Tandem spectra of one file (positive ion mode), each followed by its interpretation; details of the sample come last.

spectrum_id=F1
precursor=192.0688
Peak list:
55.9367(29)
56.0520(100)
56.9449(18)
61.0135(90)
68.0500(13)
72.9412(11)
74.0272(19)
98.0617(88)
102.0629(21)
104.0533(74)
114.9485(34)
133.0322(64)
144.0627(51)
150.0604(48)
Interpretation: The ion is C7H14NO3S+. This scan alone may not settle the call. Some main peaks are unassigned, so the spectrum may be mixed. tR 3.4 min.

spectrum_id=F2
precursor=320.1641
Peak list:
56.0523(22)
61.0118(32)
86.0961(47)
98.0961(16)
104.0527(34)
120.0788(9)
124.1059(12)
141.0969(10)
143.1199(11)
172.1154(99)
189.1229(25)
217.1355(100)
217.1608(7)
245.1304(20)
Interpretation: Tentatively Met-Leu-Gly, CSCCC(N)C(=O)NC(CC(C)C)C(=O)NCC(=O)O or a related isomer (C13H25N3O4S, [M+H]+). Class: Carboxylic acids and derivatives. tR 3.3 min.
Structure candidates for C13H25N3O4S [M+H]+, most likely first: Met-Leu-Gly, CSCCC(N)C(=O)NC(CC(C)C)C(=O)NCC(=O)O: 18%; Met-Ile-Gly, CCC(C)C(NC(=O)C(N)CCSC)C(=O)NCC(=O)O: 11%; other: 71%
Peaks: 245.1304 = C11H21N2O2S+ (loss of C2H5NO2); 217.1355 = C13H17N2O+ (loss of H9NO3S); 189.1229 = C8H17N2O3+ (loss of C5H9NOS); 172.1154 = C9H18NS+ (loss of C4H8N2O4); 104.0527 = C4H10NS+; 98.0961 = C6H12N+; 86.0961 = C5H12N+; 61.0118 = C2H5S+

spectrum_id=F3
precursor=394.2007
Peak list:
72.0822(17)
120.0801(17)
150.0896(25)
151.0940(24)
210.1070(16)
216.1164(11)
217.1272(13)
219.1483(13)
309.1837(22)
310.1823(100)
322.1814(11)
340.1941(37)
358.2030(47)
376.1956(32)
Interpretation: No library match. Formula candidates: C16H32N3O6S+ 0.09. tR 3.4 min.

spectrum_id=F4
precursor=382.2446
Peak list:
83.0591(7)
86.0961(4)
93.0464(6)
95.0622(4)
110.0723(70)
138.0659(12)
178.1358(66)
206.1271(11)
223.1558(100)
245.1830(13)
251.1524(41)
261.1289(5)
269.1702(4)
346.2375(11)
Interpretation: Tentatively CCC(C)C(NC(=O)C(NC(=O)C(N)Cc1cnc[nH]1)C(C)CC)C(=O)O or a related isomer (C18H31N5O4, [M+H]+). Class: Polypeptides. tR 3.4 min.
Structure candidates for C18H31N5O4 [M+H]+, most likely first: CC(C)CC(NC(=O)C(CC(C)C)NC(=O)C(N)Cc1cnc[nH]1)C(=O)O: 16%; CCC(C)C(NC(=O)C(CC(C)C)NC(=O)C(N)Cc1cnc[nH]1)C(=O)O: 8%; CCC(C)C(NC(=O)C(NC(=O)C(N)Cc1cnc[nH]1)C(C)CC)C(=O)O: 8%; CCC(C)C(NC(=O)C(N)Cc1cnc[nH]1)C(=O)NC(CC(C)C)C(=O)O: 6%; other: 62%
Peaks: 223.1558 = C11H19N4O+ (loss of C7H13NO3); 178.1358 = C12H18O+•; 138.0659 = C6H8N3O+; 110.0723 = C5H8N3+; 86.0961 = C5H12N+

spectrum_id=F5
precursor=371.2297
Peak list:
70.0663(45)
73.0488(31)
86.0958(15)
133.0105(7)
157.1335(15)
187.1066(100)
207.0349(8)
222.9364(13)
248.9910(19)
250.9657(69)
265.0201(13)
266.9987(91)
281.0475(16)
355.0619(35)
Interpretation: Likely siloxane background ion. tR 3.4 min.

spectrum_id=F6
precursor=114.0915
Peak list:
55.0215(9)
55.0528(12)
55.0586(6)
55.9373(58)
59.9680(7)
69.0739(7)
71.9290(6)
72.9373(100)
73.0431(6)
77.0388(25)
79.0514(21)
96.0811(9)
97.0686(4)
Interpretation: Tentative composition C6H12NO+. This scan alone may not settle the call. Some main peaks are unassigned, so the spectrum may be mixed. tR 3.4 min.

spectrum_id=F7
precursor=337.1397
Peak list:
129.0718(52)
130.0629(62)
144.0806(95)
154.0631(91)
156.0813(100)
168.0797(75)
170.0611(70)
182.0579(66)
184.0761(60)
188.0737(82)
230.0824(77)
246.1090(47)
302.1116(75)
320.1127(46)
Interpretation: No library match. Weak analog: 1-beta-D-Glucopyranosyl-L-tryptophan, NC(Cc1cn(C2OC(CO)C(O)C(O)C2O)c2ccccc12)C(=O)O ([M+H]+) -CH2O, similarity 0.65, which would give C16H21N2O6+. No confident formula. Mass differences fit NH3 to 320.1127. By mass alone: 156.0813 C11H10N+, 144.0806 C10H10N+. tR 3.4 min.

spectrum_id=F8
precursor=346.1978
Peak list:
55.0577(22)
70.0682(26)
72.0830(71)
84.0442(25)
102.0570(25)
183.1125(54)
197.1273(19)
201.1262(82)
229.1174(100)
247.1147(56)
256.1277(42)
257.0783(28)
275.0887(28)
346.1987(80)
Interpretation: Tentative composition C15H28N3O6+. tR 3.4 min.

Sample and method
Source given for the study: vinegar
Acquired on: Agilent 5977B,  TripleTOF5600
This injection: material: commercial vinegar
Dataset: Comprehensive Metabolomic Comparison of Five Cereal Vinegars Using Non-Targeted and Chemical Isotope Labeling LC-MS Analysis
Tags: GC-MS, LC-MS
Accession: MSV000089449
